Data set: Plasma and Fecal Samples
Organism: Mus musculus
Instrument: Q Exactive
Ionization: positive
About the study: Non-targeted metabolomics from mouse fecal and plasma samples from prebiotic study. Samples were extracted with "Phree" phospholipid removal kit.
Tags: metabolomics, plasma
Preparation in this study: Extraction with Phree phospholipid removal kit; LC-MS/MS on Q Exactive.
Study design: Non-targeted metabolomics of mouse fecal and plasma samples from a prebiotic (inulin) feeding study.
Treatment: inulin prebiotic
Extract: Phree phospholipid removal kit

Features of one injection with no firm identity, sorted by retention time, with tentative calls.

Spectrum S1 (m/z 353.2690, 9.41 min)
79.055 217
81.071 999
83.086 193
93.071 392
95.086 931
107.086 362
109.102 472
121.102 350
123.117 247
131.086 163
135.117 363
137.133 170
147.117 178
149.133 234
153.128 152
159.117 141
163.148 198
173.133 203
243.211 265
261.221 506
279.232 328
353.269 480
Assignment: A weak lead: MG 18:3, C21H36O4, [M+H]+. Confidence 0.56.
Peak formulas, by exact mass: 79.055 C6H7+ | 81.071 C6H9+ | 83.086 C6H11+ | 93.071 C7H9+ | 95.086 C7H11+ | 107.086 C8H11+ | 109.102 C8H13+ | 121.102 C9H13+ | 123.117 C9H15+ | 131.086 C10H11+ | 135.117 C10H15+ | 137.133 C10H17+ | 147.117 C11H15+ | 149.133 C11H17+ | 153.128 C10H17O+ | 159.117 C12H15+ | 163.148 C12H19+ | 173.133 C13H17+ | 243.211 C18H27+ | 261.221 C18H29O+ (C3H8O3 lost) | 279.232 C18H31O2+ (C3H6O2 lost) | 353.269 C21H37O4+ (precursor)

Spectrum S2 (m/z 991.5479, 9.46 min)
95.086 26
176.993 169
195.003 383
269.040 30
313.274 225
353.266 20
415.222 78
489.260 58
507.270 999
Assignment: Composition C44H90NaO18P2+; not identified further.

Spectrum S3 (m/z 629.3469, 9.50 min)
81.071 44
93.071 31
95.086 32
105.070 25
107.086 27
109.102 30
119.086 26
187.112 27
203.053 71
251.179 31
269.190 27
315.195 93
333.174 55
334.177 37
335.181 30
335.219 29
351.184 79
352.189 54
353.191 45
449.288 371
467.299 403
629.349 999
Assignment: Low-mass fragments fit 119.086 C9H11+, 109.102 C8H13+, 107.086 C8H11+, 105.070 C8H9+, 95.086 C7H11+, 93.071 C7H9+, 81.071 C6H9+. No formula scored well. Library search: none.

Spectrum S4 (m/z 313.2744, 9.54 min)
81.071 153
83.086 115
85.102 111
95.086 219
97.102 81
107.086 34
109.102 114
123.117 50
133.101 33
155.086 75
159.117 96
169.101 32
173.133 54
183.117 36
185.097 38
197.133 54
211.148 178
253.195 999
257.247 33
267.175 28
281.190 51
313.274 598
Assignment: Tentative composition C19H37O3+.

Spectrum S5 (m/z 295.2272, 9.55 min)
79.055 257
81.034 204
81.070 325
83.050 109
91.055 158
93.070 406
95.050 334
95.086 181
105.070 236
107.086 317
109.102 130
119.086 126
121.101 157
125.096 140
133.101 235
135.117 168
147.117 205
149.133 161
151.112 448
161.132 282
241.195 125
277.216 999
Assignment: C18H31O3+; most likely C18H30O3 as [M+H]+. No structure assigned. Class: Fatty Acyls. Confidence 0.97.
Peak formulas, by exact mass: 79.055 C6H7+ | 81.034 C5H5O+ | 81.070 C6H9+ | 83.050 C5H7O+ | 91.055 C7H7+ | 93.070 C7H9+ | 95.050 C6H7O+ | 95.086 C7H11+ | 105.070 C8H9+ | 107.086 C8H11+ | 109.102 C8H13+ | 119.086 C9H11+ | 121.101 C9H13+ | 125.096 C8H13O+ | 133.101 C10H13+ | 135.117 C10H15+ | 147.117 C11H15+ | 149.133 C11H17+ | 151.112 C10H15O+ | 161.132 C12H17+ | 241.195 C18H25+ (3 H2O lost) | 277.216 C18H29O2+ (H2O lost)

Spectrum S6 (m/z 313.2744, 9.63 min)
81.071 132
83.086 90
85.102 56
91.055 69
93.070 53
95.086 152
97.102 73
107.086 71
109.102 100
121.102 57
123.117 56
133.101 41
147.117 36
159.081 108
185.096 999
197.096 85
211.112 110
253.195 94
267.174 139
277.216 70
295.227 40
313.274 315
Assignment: Composition C19H37O3+; not identified further.

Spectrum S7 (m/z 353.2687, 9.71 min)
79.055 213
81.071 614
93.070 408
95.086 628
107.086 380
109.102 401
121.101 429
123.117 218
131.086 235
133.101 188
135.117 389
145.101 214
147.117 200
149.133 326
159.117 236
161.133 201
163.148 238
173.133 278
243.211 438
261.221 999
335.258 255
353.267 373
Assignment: A weak lead: MG 18:3, C21H36O4, [M+H]+. Confidence 0.57.
Peak formulas, by exact mass: 79.055 C6H7+ | 81.071 C6H9+ | 93.070 C7H9+ | 95.086 C7H11+ | 107.086 C8H11+ | 109.102 C8H13+ | 121.101 C9H13+ | 123.117 C9H15+ | 131.086 C10H11+ | 133.101 C10H13+ | 135.117 C10H15+ | 145.101 C11H13+ | 147.117 C11H15+ | 149.133 C11H17+ | 159.117 C12H15+ | 161.133 C12H17+ | 163.148 C12H19+ | 173.133 C13H17+ | 243.211 C18H27+ | 261.221 C18H29O+ (C3H8O3 lost) | 335.258 C21H35O3+ (H2O lost) | 353.267 C21H37O4+ (precursor)

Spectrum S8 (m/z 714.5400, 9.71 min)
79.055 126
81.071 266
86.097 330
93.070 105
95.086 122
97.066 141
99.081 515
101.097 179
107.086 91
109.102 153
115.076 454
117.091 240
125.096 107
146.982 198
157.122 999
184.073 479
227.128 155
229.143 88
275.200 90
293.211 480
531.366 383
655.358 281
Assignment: Low-mass fragments fit 125.096 C8H13O+, 117.091 C6H13O2+, 115.076 C6H11O2+, 109.102 C8H13+, 107.086 C8H11+, 101.097 C6H13O+, 99.081 C6H11O+, 97.066 C6H9O+, 95.086 C7H11+, 93.070 C7H9+, 86.097 C5H12N+, 81.071 C6H9+, 79.055 C6H7+. Ranked ion formulas (unconfirmed): C38H78NNaO7P+ (95% of fragment height). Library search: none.

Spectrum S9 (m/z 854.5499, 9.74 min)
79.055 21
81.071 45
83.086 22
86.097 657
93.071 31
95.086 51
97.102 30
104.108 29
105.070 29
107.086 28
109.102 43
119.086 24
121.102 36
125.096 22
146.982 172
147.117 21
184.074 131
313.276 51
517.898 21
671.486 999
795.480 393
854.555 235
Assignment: Tentatively CCCCCCC=CCCCCCCCC(=O)OCC(COP(=O)([O-])OCC[N+](C)(C)C)OC(=O)CCCCCCC1C(O)CC(O)C1C=CC(O)CCCCC or a related isomer (C44H82NO11P, [M+Na]+). Class: Glycerophospholipids. Confidence 0.50.
Peak formulas, by exact mass: 81.071 C6H9+ | 86.097 C5H12N+ | 95.086 C7H11+ | 109.102 C8H13+ | 146.982 C2H5NaO4P+ | 313.276 C19H37O3+ | 795.480 C41H73NaO11P+ (C3H9N lost) | 854.555 C44H82NNaO11P+ (precursor)

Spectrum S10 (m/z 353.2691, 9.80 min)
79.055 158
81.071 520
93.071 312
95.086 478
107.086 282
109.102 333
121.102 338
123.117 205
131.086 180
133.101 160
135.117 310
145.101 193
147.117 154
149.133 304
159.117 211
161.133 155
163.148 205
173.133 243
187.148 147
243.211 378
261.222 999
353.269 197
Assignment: A weak lead: MG 18:3, C21H36O4, [M+H]+. Confidence 0.57.
Peak formulas, by exact mass: 79.055 C6H7+ | 81.071 C6H9+ | 93.071 C7H9+ | 95.086 C7H11+ | 107.086 C8H11+ | 109.102 C8H13+ | 121.102 C9H13+ | 123.117 C9H15+ | 131.086 C10H11+ | 133.101 C10H13+ | 135.117 C10H15+ | 145.101 C11H13+ | 147.117 C11H15+ | 149.133 C11H17+ | 159.117 C12H15+ | 161.133 C12H17+ | 163.148 C12H19+ | 173.133 C13H17+ | 187.148 C14H19+ | 243.211 C18H27+ | 261.222 C18H29O+ (C3H8O3 lost) | 353.269 C21H37O4+ (precursor)

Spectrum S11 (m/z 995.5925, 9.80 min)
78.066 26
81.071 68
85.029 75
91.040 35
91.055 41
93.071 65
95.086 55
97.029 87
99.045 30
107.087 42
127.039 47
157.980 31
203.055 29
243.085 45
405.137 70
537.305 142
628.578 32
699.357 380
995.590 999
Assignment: Low-mass fragments fit 107.087 C8H11+, 99.045 C5H7O2+, 97.029 C5H5O2+, 95.086 C7H11+, 93.071 C7H9+, 91.055 C7H7+, 91.040 C3H7O3+, 85.029 C4H5O2+, 81.071 C6H9+. No formula scored well. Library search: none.

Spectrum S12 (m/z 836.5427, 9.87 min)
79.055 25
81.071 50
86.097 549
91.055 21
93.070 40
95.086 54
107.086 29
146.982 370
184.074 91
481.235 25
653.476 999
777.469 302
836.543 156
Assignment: Probably PC 36:4;O2, C44H80NO10P, as [M+Na]+. Confidence 0.73.
Peak formulas, by exact mass: 81.071 C6H9+ | 86.097 C5H12N+ | 93.070 C7H9+ | 95.086 C7H11+ | 146.982 C2H5NaO4P+ | 777.469 C41H71NaO10P+ (C3H9N lost) | 836.543 C44H80NNaO10P+ (precursor)

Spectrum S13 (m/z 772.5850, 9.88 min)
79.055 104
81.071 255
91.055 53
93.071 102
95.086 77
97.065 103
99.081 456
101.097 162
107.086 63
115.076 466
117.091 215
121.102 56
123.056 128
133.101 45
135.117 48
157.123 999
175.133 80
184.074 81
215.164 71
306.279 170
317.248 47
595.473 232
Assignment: Low-mass fragments fit 123.056 C6H7N2O+, 121.102 C9H13+, 117.091 C6H13O2+, 115.076 C6H11O2+, 107.086 C8H11+, 101.097 C6H13O+, 99.081 C6H11O+, 97.065 C6H9O+, 95.086 C7H11+, 93.071 C7H9+, 91.055 C7H7+, 81.071 C6H9+, 79.055 C6H7+. No formula scored well. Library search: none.

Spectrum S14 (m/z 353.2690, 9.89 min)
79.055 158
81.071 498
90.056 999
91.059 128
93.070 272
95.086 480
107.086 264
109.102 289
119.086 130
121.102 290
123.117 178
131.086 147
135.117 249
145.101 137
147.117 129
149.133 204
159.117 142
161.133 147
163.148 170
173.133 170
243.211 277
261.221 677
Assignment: Composition C21H37O4+; not identified further. Confidence 1.00.
Peak formulas, by exact mass: 79.055 C6H7+ | 81.071 C6H9+ | 93.070 C7H9+ | 95.086 C7H11+ | 107.086 C8H11+ | 109.102 C8H13+ | 119.086 C9H11+ | 121.102 C9H13+ | 123.117 C9H15+ | 131.086 C10H11+ | 135.117 C10H15+ | 145.101 C11H13+ | 147.117 C11H15+ | 149.133 C11H17+ | 159.117 C12H15+ | 161.133 C12H17+ | 163.148 C12H19+ | 173.133 C13H17+ | 243.211 C18H27+ | 261.221 C18H29O+ (C3H8O3 lost)

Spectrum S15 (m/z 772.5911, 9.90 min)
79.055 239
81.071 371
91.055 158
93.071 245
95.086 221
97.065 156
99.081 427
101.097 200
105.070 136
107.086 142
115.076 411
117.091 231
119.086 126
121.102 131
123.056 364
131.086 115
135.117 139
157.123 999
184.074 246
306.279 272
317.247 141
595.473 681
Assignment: Low-mass fragments fit 135.117 C10H15+, 131.086 C10H11+, 123.056 C6H7N2O+, 121.102 C9H13+, 119.086 C9H11+, 117.091 C6H13O2+, 115.076 C6H11O2+, 107.086 C8H11+, 105.070 C8H9+, 101.097 C6H13O+, 99.081 C6H11O+, 97.065 C6H9O+, 95.086 C7H11+, 93.071 C7H9+, 91.055 C7H7+, 81.071 C6H9+, 79.055 C6H7+. No formula scored well. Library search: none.

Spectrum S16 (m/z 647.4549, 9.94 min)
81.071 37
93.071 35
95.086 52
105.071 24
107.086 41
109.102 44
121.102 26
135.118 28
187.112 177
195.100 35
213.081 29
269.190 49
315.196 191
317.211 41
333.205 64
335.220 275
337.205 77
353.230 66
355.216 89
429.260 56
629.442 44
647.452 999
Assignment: Low-mass fragments fit 135.118 C10H15+, 121.102 C9H13+, 109.102 C8H13+, 107.086 C8H11+, 105.071 C8H9+, 95.086 C7H11+, 93.071 C7H9+, 81.071 C6H9+. No formula scored well. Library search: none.

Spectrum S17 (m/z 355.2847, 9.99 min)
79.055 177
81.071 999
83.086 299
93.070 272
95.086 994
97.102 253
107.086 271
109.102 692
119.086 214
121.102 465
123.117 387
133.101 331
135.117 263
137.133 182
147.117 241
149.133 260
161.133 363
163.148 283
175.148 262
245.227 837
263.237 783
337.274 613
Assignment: C21H39O4+; most likely C21H38O4 as [M+H]+. No structure assigned. Confidence 0.96.
Peak formulas, by exact mass: 79.055 C6H7+ | 81.071 C6H9+ | 83.086 C6H11+ | 93.070 C7H9+ | 95.086 C7H11+ | 97.102 C7H13+ | 107.086 C8H11+ | 109.102 C8H13+ | 119.086 C9H11+ | 121.102 C9H13+ | 123.117 C9H15+ | 133.101 C10H13+ | 135.117 C10H15+ | 137.133 C10H17+ | 147.117 C11H15+ | 149.133 C11H17+ | 161.133 C12H17+ | 163.148 C12H19+ | 175.148 C13H19+ | 245.227 C18H29+ | 263.237 C18H31O+ (C3H8O3 lost) | 337.274 C21H37O3+ (H2O lost)

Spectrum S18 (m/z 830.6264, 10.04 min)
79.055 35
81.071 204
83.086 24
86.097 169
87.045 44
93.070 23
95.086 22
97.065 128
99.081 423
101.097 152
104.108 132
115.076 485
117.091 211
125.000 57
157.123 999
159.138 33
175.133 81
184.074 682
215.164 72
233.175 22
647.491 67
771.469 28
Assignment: Low-mass fragments fit 117.091 C6H13O2+, 115.076 C6H11O2+, 104.108 C5H14NO+, 101.097 C6H13O+, 99.081 C6H11O+, 97.065 C6H9O+, 86.097 C5H12N+, 81.071 C6H9+. No formula scored well. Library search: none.

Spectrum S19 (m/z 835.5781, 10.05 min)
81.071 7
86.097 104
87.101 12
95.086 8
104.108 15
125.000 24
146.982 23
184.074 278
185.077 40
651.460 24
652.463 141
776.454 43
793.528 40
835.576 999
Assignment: Low-mass fragments fit 104.108 C5H14NO+, 86.097 C5H12N+. No formula scored well. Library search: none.

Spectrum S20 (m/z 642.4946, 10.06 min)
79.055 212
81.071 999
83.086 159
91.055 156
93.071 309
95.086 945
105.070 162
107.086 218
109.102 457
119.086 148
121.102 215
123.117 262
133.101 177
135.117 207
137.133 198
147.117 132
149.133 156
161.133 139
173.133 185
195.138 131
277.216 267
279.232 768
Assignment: C36H68NO8+; most likely C36H64O8 as [M+NH4]+. No structure assigned. Confidence 0.79.
Peak formulas, by exact mass: 79.055 C6H7+ | 81.071 C6H9+ | 83.086 C6H11+ | 91.055 C7H7+ | 93.071 C7H9+ | 95.086 C7H11+ | 105.070 C8H9+ | 107.086 C8H11+ | 109.102 C8H13+ | 119.086 C9H11+ | 121.102 C9H13+ | 123.117 C9H15+ | 133.101 C10H13+ | 135.117 C10H15+ | 137.133 C10H17+ | 147.117 C11H15+ | 149.133 C11H17+ | 161.133 C12H17+ | 173.133 C13H17+ | 195.138 C12H19O2+ | 277.216 C18H29O2+ | 279.232 C18H31O2+

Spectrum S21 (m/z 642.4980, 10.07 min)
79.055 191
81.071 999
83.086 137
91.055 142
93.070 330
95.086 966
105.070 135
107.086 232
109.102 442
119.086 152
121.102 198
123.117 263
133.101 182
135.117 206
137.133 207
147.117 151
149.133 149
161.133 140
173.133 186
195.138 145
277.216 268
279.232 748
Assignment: C36H68NO8+; most likely C36H64O8 as [M+NH4]+. No structure assigned. Confidence 0.79.
Peak formulas, by exact mass: 79.055 C6H7+ | 81.071 C6H9+ | 83.086 C6H11+ | 91.055 C7H7+ | 93.070 C7H9+ | 95.086 C7H11+ | 105.070 C8H9+ | 107.086 C8H11+ | 109.102 C8H13+ | 119.086 C9H11+ | 121.102 C9H13+ | 123.117 C9H15+ | 133.101 C10H13+ | 135.117 C10H15+ | 137.133 C10H17+ | 147.117 C11H15+ | 149.133 C11H17+ | 161.133 C12H17+ | 173.133 C13H17+ | 195.138 C12H19O2+ | 277.216 C18H29O2+ | 279.232 C18H31O2+

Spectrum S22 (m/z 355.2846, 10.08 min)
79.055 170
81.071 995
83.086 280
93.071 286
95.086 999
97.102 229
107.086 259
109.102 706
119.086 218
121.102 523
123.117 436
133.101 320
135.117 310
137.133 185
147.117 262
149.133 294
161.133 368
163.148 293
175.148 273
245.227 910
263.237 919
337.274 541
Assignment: C21H39O4+; most likely C21H38O4 as [M+H]+. No structure assigned. Confidence 0.96.
Peak formulas, by exact mass: 79.055 C6H7+ | 81.071 C6H9+ | 83.086 C6H11+ | 93.071 C7H9+ | 95.086 C7H11+ | 97.102 C7H13+ | 107.086 C8H11+ | 109.102 C8H13+ | 119.086 C9H11+ | 121.102 C9H13+ | 123.117 C9H15+ | 133.101 C10H13+ | 135.117 C10H15+ | 137.133 C10H17+ | 147.117 C11H15+ | 149.133 C11H17+ | 161.133 C12H17+ | 163.148 C12H19+ | 175.148 C13H19+ | 245.227 C18H29+ | 263.237 C18H31O+ (C3H8O3 lost) | 337.274 C21H37O3+ (H2O lost)
